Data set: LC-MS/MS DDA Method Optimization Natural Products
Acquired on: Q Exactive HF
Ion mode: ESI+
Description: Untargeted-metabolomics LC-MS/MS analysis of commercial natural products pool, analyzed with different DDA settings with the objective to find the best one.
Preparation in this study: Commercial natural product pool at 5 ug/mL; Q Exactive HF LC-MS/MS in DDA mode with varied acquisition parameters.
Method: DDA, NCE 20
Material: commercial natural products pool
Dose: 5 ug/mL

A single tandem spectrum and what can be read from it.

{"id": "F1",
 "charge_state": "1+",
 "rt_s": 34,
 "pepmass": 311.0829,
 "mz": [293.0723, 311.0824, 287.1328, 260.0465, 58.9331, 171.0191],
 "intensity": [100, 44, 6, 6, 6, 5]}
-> Ranked ion formulas (unconfirmed): C18H16O3P+, score 0.50; C17H12FN2O3+, score 0.49. The first would be C18H15O3P as [M+H]+. Losses from the precursor: H2O to 293.0723.
